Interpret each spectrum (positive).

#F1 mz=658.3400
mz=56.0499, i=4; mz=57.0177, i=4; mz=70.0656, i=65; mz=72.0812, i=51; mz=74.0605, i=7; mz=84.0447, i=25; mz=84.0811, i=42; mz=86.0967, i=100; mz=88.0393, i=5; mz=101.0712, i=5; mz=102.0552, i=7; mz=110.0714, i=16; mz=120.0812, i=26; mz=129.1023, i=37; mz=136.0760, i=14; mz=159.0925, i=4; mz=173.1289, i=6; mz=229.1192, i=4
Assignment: Small ions: 173.1289 C8H17N2O2+, 136.0760 C8H10NO+, 129.1023 C6H13N2O+, 120.0812 C8H10N+, 110.0714 C5H8N3+, 102.0552 C4H8NO2+, 101.0712 C4H9N2O+, 86.0967 C5H12N+, 84.0811 C5H10N+, 84.0447 C4H6NO+, 74.0605 C3H8NO+, 72.0812 C4H10N+, 70.0656 C4H8N+. Often a marker: 120.0812 (phenylalanine immonium), 110.0714 (histidine immonium), 86.0967 (leucine or isoleucine immonium); isomers are possible. Retention time: 242 s.

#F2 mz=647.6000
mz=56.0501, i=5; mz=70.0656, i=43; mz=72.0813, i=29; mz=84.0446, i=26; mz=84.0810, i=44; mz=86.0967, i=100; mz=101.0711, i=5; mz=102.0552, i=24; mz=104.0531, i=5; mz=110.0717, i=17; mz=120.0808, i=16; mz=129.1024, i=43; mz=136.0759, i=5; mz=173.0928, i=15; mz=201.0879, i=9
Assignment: Small ions: 173.0928 C7H13N2O3+, 136.0759 C8H10NO+, 129.1024 C6H13N2O+, 120.0808 C8H10N+, 110.0717 C5H8N3+, 102.0552 C4H8NO2+, 101.0711 C4H9N2O+, 86.0967 C5H12N+, 84.0810 C5H10N+, 84.0446 C4H6NO+, 72.0813 C4H10N+, 70.0656 C4H8N+, 56.0501 C3H6N+. Often a marker: 120.0808 (phenylalanine immonium), 110.0717 (histidine immonium), 86.0967 (leucine or isoleucine immonium); isomers are possible. Retention time: 233 s.

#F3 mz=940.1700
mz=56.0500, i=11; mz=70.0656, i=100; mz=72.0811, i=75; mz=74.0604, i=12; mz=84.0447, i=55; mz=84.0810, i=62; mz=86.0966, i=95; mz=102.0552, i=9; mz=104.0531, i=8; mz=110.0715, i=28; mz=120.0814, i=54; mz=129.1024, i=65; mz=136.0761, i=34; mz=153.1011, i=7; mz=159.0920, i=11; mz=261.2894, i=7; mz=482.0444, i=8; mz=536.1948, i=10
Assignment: Small ions: 159.0920 C10H11N2+, 136.0761 C8H10NO+, 129.1024 C6H13N2O+, 120.0814 C8H10N+, 110.0715 C5H8N3+, 102.0552 C4H8NO2+, 86.0966 C5H12N+, 84.0810 C5H10N+, 84.0447 C4H6NO+, 74.0604 C3H8NO+, 72.0811 C4H10N+, 70.0656 C4H8N+, 56.0500 C3H6N+. Often a marker: 136.0761 (tyrosine immonium), 120.0814 (phenylalanine immonium), 110.0715 (histidine immonium); isomers are possible. Retention time: 307 s.

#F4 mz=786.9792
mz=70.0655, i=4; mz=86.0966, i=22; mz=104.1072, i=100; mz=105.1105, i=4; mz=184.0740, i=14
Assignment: Small ions: 104.1072 C5H14NO+, 86.0966 C5H12N+. Often a marker: 104.1072 (choline); isomers are possible. Retention time: 363 s.

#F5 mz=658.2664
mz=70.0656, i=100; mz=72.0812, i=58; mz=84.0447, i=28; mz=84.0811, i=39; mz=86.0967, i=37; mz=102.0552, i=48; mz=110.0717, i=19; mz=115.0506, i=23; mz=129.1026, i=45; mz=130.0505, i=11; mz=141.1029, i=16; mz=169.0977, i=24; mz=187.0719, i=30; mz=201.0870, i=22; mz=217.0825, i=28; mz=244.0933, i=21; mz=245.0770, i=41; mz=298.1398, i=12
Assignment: Candidate ion formulas, none certain: C25H44N3O17+ 0.20. Small ions: 169.0977 C8H13N2O2+, 141.1029 C7H13N2O+, 130.0505 C5H8NO3+, 129.1026 C6H13N2O+, 115.0506 C4H7N2O2+, 110.0717 C5H8N3+, 102.0552 C4H8NO2+, 86.0967 C5H12N+, 84.0811 C5H10N+, 84.0447 C4H6NO+, 72.0812 C4H10N+, 70.0656 C4H8N+. Often a marker: 110.0717 (histidine immonium), 86.0967 (leucine or isoleucine immonium), 84.0811 (lysine or pipecolate immonium); isomers are possible. Retention time: 142 s.

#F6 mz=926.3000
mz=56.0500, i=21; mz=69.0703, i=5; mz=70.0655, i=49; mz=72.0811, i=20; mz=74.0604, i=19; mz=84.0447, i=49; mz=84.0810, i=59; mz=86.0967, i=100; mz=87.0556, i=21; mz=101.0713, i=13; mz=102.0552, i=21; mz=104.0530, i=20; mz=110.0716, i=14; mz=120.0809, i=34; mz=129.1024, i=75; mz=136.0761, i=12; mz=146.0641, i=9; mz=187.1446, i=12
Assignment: Small ions: 136.0761 C8H10NO+, 129.1024 C6H13N2O+, 120.0809 C8H10N+, 110.0716 C5H8N3+, 102.0552 C4H8NO2+, 101.0713 C4H9N2O+, 87.0556 C3H7N2O+, 86.0967 C5H12N+, 84.0810 C5H10N+, 84.0447 C4H6NO+, 74.0604 C3H8NO+, 72.0811 C4H10N+, 70.0655 C4H8N+, 69.0703 C5H9+, 56.0500 C3H6N+. Often a marker: 120.0809 (phenylalanine immonium), 86.0967 (leucine or isoleucine immonium), 84.0810 (lysine or pipecolate immonium); isomers are possible. Retention time: 261 s.

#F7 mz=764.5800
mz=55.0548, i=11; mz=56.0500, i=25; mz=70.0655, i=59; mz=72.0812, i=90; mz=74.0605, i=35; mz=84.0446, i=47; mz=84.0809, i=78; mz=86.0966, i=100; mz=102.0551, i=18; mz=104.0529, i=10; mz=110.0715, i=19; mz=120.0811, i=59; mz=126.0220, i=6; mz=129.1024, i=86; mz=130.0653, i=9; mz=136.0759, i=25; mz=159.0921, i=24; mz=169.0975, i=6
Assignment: Small ions: 169.0975 C8H13N2O2+, 159.0921 C10H11N2+, 136.0759 C8H10NO+, 130.0653 C9H8N+, 129.1024 C6H13N2O+, 120.0811 C8H10N+, 110.0715 C5H8N3+, 102.0551 C4H8NO2+, 86.0966 C5H12N+, 84.0809 C5H10N+, 84.0446 C4H6NO+, 74.0605 C3H8NO+, 72.0812 C4H10N+, 70.0655 C4H8N+, 56.0500 C3H6N+, 55.0548 C4H7+. Often a marker: 159.0921 (tryptophan immonium), 136.0759 (tyrosine immonium), 120.0811 (phenylalanine immonium); isomers are possible. Retention time: 245 s.

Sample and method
Sample origin: Mus musculus
MS platform: Q Exactive
Preparation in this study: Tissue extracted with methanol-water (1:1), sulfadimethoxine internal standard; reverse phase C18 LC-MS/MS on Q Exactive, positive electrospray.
Run details: method: reverse phase C18, positive ESI, Q Exactive; material: duodenum; extract: methanol-water (1:1)
Dataset: ABX 3D Mouse Plates 1-16
MassIVE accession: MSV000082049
